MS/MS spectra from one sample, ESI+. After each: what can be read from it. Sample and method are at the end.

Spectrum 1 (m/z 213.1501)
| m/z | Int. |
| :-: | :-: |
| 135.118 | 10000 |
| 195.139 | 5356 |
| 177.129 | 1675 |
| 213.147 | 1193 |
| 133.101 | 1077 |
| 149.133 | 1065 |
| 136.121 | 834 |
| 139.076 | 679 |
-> Ion formula C12H21O3+; adduct and structure open. This scan alone may not settle the call. Observed at 2.5 min.

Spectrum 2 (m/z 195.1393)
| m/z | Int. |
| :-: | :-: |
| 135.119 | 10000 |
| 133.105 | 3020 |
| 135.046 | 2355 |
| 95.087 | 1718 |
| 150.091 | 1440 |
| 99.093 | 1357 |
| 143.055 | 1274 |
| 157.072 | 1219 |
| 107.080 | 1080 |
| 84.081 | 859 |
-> Ion formula probably C12H19O2+. Some main peaks are unassigned, so the spectrum may be mixed. Observed at 2.5 min.

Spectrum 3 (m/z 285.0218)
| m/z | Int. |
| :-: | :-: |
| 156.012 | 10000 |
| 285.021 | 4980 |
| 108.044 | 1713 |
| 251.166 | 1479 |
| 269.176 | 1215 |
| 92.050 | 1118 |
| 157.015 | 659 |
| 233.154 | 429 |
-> [M+H]+ of C10H9ClN4O2S; best candidate, uncertain: Sulfaclozine, Nc1ccc(S(=O)(=O)Nc2cncc(Cl)n2)cc1. Confidence 0.58. Observed at 2.5 min.
Assigned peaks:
- m/z 285.021 C10H10ClN4O2S+ (precursor)
- m/z 156.012 C6H6NO2S+ (loss of C4H4ClN3)
- m/z 108.044 C6H6NO+ (loss of C4H4ClN3OS)
- m/z 92.050 C6H6N+ (loss of C4H4ClN3O2S)
Candidates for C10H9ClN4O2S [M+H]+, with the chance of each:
- 58% Sulfaclozine, Nc1ccc(S(=O)(=O)Nc2cncc(Cl)n2)cc1
- 36% Sulfachloropyridazine, Nc1ccc(S(=O)(=O)Nc2ccc(Cl)nn2)cc1
- 3% sulfachlorpyrazine, Nc1ccc(S(=O)(=O)Nc2cnc(Cl)cn2)cc1
- 3% something else

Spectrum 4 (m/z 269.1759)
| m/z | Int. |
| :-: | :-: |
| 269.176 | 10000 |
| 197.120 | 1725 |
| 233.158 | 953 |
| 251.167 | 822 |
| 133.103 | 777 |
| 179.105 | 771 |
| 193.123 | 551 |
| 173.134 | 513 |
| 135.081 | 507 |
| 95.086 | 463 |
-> Ion formula C15H25O4+; adduct and structure open. This scan alone may not settle the call. Observed at 2.5 min.

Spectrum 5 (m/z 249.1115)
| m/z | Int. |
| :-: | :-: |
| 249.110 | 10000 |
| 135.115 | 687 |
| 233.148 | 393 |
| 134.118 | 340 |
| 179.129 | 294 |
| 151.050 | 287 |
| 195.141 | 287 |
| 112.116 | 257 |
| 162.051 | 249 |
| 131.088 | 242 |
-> Ion formula probably C12H18NaO4+. This scan alone may not settle the call. Observed at 2.5 min.

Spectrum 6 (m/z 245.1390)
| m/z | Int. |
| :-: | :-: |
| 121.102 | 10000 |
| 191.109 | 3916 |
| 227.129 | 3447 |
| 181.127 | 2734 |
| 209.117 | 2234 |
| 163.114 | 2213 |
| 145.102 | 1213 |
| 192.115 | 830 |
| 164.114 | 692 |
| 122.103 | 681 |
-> Ion formula probably C12H21O5+. Another ion of the same compound would help confirm this. Confidence 0.87. Observed at 2.4 min.
Assigned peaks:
- m/z 227.129 C12H19O4+ (loss of H2O)
- m/z 209.117 C12H17O3+ (loss of 2 H2O)
- m/z 145.102 C11H13+ (loss of CH8O5)
- m/z 121.102 C9H13+ (loss of C3H8O5)

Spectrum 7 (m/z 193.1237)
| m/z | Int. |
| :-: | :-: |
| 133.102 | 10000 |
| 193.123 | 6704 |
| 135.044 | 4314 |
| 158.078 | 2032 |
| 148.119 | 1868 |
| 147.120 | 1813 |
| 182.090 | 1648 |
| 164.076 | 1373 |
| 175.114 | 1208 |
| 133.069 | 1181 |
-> Ion formula probably C12H17O2+. Confidence 0.86. Observed at 2.4 min.
Assigned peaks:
- m/z 193.123 C12H17O2+ (precursor)
- m/z 135.044 C8H7O2+ (loss of C4H10)
- m/z 133.102 C10H13+ (loss of C2H4O2)
Candidates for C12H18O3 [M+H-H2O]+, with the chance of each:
- 26% Jasmonic acid, CCC=CCC1C(=O)CCC1CC(=O)O
- 74% something else

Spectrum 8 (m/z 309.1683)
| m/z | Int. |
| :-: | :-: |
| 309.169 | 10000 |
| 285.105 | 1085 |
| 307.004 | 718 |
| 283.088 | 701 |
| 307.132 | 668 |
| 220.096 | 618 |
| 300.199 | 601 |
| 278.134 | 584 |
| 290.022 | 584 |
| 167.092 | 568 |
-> Ion formula C15H26NaO5+; adduct and structure open. Another ion of the same compound would help confirm this. Observed at 2.5 min.

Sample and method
Organism or sample type: Homo sapiens
Instrument: impact
Preparation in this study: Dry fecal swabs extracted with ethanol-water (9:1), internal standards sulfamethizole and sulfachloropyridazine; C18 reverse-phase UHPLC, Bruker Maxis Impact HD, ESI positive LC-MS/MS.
This injection: extract: ethanol-water (9:1); material: feces; method: C18 reverse phase, ESI positive, Maxis Impact HD; clinical group: healthy; time: day 24
Data set: Malawi Legume Study
